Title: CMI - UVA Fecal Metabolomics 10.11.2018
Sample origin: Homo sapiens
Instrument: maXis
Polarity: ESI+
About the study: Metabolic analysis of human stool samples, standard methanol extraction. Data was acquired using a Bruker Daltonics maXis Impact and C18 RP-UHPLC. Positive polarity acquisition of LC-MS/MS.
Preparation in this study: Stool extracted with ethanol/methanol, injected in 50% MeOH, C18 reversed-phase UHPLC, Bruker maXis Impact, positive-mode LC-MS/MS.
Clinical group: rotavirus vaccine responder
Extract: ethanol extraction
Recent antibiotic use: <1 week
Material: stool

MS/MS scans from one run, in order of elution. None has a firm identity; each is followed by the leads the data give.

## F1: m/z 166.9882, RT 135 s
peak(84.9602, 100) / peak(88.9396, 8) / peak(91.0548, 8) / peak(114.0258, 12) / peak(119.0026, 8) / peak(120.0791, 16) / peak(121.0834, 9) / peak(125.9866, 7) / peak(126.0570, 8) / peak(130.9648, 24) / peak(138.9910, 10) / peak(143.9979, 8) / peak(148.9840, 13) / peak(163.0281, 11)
Reads as inorganic or metal-containing ion. This scan alone may not settle the call.

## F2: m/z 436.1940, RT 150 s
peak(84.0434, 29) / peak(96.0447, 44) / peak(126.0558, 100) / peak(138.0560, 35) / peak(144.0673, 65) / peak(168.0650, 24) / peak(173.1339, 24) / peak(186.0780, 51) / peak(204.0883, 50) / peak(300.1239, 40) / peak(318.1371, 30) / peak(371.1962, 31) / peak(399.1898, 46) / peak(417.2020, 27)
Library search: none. No formula scored well. Low-mass fragments fit 173.1339 C13H17+, 144.0673 C6H10NO3+.

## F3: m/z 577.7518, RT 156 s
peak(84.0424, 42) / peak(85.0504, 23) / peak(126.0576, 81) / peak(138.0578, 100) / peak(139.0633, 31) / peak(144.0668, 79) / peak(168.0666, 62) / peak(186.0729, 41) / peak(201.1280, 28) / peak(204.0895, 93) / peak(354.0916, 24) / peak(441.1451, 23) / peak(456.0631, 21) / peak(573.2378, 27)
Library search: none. No formula scored well. Low-mass fragments fit 144.0668 C6H10NO3+.

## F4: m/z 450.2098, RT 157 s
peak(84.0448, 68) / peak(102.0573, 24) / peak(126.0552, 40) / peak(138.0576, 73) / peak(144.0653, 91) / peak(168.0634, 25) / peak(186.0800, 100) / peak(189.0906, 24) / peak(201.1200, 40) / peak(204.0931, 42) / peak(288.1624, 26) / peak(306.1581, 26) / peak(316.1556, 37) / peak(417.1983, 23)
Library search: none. No formula scored well. Low-mass fragments fit 84.0448 C4H6NO+.

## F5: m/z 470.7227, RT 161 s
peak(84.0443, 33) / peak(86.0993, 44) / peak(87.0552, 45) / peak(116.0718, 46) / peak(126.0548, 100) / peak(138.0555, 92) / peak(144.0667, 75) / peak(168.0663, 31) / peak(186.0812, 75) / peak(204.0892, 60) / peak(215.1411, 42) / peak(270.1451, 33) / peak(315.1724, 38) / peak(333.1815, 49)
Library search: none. No formula scored well. Low-mass fragments fit 144.0667 C6H10NO3+, 116.0718 C5H10NO2+, 87.0552 C3H7N2O+.

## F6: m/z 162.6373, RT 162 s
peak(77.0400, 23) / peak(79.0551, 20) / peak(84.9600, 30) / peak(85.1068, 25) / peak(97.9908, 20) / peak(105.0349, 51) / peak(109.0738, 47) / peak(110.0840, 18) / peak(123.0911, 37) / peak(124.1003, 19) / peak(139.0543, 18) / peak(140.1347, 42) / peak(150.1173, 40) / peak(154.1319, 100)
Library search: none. No formula scored well.

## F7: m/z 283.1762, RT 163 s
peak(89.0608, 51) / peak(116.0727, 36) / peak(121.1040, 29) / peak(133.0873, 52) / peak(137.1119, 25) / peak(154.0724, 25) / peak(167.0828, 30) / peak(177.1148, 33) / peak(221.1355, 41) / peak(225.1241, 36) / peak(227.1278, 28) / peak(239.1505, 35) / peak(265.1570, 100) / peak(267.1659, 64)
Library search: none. No formula scored well. Low-mass fragments fit 133.0873 C6H13O3+, 89.0608 C4H9O2+.

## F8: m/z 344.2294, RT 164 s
peak(86.0982, 10) / peak(89.0604, 77) [C4H9O2+] / peak(133.0870, 100) [C6H13O3+] / peak(134.0907, 12) / peak(177.1132, 30) [C8H17O4+] / peak(185.0832, 26) [C9H13O4+] / peak(187.1078, 14) / peak(215.0672, 8) / peak(215.1045, 13) / peak(239.1493, 9) [C10H23O6+] / peak(283.1774, 8) [C12H27O7+ (loss of C2H7NO)] / peak(326.1993, 10) / peak(327.2037, 66) [C14H31O8+ (loss of NH3)] / peak(328.2036, 18)
Likely heptaethylene glycol, OCCOCCOCCOCCOCCOCCOCCO (C14H30O8, [M+NH4]+).
Candidates for C14H30O8 [M+NH4]+, with the chance of each: heptaethylene glycol, OCCOCCOCCOCCOCCOCCOCCO, p=0.89; not listed, p=0.11

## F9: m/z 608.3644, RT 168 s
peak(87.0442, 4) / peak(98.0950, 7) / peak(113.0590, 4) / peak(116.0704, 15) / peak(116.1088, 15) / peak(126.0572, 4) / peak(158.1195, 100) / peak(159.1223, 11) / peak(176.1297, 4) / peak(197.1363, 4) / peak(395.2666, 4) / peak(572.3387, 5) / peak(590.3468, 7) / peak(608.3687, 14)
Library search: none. No formula scored well. Low-mass fragments fit 158.1195 C8H16NO2+, 116.1088 C6H14NO+, 116.0704 C5H10NO2+.

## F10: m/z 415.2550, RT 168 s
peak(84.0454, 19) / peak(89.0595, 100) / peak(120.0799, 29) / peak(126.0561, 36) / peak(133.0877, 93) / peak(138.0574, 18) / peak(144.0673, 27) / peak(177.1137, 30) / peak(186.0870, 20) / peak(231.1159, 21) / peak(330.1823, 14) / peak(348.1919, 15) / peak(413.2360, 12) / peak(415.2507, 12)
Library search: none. No formula scored well. Low-mass fragments fit 144.0673 C6H10NO3+, 133.0877 C6H13O3+, 89.0595 C4H9O2+, 84.0454 C4H6NO+.

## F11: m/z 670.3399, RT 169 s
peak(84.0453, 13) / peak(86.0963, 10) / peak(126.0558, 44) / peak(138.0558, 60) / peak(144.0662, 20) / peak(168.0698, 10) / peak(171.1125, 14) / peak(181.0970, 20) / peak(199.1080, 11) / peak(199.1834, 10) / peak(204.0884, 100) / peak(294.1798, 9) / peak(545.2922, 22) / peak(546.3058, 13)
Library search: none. No formula scored well. Low-mass fragments fit 144.0662 C6H10NO3+, 86.0963 C5H12N+, 84.0453 C4H6NO+.

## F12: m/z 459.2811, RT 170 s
peak(87.0450, 9) [C4H7O2+] / peak(89.0599, 100) [C4H9O2+] / peak(93.0701, 9) [C7H9+] / peak(95.0503, 9) [C6H7O+] / peak(114.0926, 8) / peak(126.0557, 12) / peak(131.0694, 8) / peak(132.1037, 9) / peak(133.0632, 9) / peak(133.0867, 56) [C6H13O3+] / peak(177.1137, 14) [C8H17O4+] / peak(225.1044, 9) / peak(275.1320, 9) / peak(457.2535, 9)
Likely decaethylene glycol, OCCOCCOCCOCCOCCOCCOCCOCCOCCOCCO (C20H42O11, [M+H]+). This scan alone may not settle the call.
Candidates for C20H42O11 [M+H]+, with the chance of each: decaethylene glycol, OCCOCCOCCOCCOCCOCCOCCOCCOCCOCCO, p=0.76; not listed, p=0.24

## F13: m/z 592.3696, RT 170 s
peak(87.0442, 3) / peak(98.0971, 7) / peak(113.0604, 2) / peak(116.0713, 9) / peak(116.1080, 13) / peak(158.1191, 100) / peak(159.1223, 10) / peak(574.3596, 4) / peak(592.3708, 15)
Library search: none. Formula candidates: C33H54NO6S+ 0.18. Low-mass fragments fit 158.1191 C8H16NO2+, 116.0713 C5H10NO2+, 98.0971 C6H12N+.

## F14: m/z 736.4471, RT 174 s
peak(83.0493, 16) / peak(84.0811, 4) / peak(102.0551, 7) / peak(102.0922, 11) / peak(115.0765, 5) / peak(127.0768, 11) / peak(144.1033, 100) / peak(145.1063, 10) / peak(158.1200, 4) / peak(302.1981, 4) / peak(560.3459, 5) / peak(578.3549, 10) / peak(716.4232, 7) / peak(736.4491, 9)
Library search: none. No formula scored well. Low-mass fragments fit 144.1033 C7H14NO2+, 127.0768 C7H11O2+, 102.0551 C4H8NO2+.

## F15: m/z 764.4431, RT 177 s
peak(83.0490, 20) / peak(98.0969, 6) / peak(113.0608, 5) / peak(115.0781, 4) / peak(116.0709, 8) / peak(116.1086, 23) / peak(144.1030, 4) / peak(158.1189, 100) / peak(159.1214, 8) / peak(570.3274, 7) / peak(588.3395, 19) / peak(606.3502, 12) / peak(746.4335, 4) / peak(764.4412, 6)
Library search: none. No formula scored well. Low-mass fragments fit 116.1086 C6H14NO+, 116.0709 C5H10NO2+, 98.0969 C6H12N+.

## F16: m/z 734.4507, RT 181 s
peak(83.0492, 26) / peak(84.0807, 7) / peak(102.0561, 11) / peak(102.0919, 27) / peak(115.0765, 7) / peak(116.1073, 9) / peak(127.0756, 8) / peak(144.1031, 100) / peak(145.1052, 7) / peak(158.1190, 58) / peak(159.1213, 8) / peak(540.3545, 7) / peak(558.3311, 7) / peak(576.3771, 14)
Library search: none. Formula candidates: C40H64NO11+ 0.42. Low-mass fragments fit 102.0561 C4H8NO2+, 84.0807 C5H10N+.

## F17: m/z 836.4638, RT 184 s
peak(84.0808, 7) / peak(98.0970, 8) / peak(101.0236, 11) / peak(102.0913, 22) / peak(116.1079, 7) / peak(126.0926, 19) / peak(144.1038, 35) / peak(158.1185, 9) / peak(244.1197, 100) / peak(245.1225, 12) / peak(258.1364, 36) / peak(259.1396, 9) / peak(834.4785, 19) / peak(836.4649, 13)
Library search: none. No formula scored well. Low-mass fragments fit 144.1038 C7H14NO2+, 126.0926 C7H12NO+, 101.0236 C4H5O3+, 98.0970 C6H12N+, 84.0808 C5H10N+.

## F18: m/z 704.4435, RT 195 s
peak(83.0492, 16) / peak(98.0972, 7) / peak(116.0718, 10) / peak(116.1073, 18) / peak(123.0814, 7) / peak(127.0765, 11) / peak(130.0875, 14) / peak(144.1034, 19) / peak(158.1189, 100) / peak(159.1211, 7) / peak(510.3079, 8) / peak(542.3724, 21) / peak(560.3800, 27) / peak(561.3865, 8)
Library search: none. Formula candidates: C39H62NO10+ 0.16. Low-mass fragments fit 144.1034 C7H14NO2+, 116.0718 C5H10NO2+, 98.0972 C6H12N+.

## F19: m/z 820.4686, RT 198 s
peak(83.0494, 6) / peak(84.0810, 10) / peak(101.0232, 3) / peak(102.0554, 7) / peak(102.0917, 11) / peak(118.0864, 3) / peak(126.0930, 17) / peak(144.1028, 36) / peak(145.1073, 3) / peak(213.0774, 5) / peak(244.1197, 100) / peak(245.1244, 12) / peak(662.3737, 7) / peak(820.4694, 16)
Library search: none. No formula scored well. Low-mass fragments fit 126.0930 C7H12NO+, 102.0554 C4H8NO2+, 84.0810 C5H10N+.

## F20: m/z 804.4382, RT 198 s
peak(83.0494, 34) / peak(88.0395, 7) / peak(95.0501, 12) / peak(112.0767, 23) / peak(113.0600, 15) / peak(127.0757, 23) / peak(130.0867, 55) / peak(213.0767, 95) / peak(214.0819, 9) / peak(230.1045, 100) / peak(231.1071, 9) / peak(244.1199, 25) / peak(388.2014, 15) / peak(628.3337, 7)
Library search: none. No formula scored well. Low-mass fragments fit 88.0395 C3H6NO2+.

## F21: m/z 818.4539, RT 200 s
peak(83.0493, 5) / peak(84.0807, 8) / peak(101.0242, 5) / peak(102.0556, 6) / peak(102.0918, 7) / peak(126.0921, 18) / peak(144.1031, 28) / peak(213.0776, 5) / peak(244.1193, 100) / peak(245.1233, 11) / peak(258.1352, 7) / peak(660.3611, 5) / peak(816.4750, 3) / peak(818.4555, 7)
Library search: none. No formula scored well. Low-mass fragments fit 102.0556 C4H8NO2+, 84.0807 C5H10N+.

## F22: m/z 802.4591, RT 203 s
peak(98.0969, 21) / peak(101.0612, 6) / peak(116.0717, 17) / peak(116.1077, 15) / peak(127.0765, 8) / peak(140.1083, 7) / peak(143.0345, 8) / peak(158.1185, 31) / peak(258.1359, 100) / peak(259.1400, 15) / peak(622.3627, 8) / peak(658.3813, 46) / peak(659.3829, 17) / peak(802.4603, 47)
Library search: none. No formula scored well. Low-mass fragments fit 116.0717 C5H10NO2+, 101.0612 C5H9O2+, 98.0969 C6H12N+.

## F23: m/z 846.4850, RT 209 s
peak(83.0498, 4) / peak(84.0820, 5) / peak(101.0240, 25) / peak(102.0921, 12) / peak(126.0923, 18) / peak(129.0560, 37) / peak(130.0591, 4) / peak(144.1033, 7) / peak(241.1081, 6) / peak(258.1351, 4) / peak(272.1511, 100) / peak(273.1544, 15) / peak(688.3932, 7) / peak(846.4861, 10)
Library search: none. No formula scored well. Low-mass fragments fit 144.1033 C7H14NO2+, 129.0560 C6H9O3+, 101.0240 C4H5O3+, 84.0820 C5H10N+.

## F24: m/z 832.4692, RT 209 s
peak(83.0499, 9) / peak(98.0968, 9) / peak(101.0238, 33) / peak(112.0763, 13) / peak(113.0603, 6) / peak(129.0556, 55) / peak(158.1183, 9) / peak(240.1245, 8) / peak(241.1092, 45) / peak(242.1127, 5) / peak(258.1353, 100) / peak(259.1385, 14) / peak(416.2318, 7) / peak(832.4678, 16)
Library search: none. No formula scored well. Low-mass fragments fit 101.0238 C4H5O3+, 98.0968 C6H12N+.

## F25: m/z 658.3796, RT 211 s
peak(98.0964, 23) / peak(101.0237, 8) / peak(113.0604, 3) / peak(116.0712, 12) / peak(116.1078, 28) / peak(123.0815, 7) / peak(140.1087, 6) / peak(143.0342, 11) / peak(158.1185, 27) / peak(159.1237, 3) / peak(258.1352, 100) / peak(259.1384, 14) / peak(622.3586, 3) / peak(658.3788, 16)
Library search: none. Formula candidates: C40H52NO7+ 0.09. Low-mass fragments fit 140.1087 C8H14NO+, 116.0712 C5H10NO2+, 101.0237 C4H5O3+, 98.0964 C6H12N+.

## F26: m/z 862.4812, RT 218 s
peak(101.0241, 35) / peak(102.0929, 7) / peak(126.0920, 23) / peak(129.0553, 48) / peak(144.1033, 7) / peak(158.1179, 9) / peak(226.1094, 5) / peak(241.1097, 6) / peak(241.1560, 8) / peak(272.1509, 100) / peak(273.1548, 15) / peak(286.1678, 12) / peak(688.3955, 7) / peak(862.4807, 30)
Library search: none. No formula scored well. Low-mass fragments fit 144.1033 C7H14NO2+, 102.0929 C5H12NO+, 101.0241 C4H5O3+.

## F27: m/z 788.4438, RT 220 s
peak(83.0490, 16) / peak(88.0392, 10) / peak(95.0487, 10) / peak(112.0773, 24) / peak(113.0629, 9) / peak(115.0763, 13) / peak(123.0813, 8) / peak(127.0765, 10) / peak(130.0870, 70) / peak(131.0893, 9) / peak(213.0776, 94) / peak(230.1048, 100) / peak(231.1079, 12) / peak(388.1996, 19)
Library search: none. No formula scored well. Low-mass fragments fit 112.0773 C6H10NO+, 88.0392 C3H6NO2+.

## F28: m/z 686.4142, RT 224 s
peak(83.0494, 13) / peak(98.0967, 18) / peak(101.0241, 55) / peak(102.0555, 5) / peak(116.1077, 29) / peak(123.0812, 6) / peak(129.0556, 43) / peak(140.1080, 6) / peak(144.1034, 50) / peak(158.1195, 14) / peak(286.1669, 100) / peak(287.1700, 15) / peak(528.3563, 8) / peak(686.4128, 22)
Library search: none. Formula candidates: C35H60NO12+ 0.21. Low-mass fragments fit 158.1195 C8H16NO2+, 144.1034 C7H14NO2+, 102.0555 C4H8NO2+, 101.0241 C4H5O3+, 98.0967 C6H12N+.

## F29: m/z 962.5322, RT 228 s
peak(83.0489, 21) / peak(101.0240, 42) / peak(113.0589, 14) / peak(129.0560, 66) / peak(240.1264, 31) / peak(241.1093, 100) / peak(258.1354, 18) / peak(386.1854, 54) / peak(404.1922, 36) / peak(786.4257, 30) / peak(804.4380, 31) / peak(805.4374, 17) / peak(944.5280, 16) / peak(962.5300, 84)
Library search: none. No formula scored well. Low-mass fragments fit 129.0560 C6H9O3+, 101.0240 C4H5O3+.
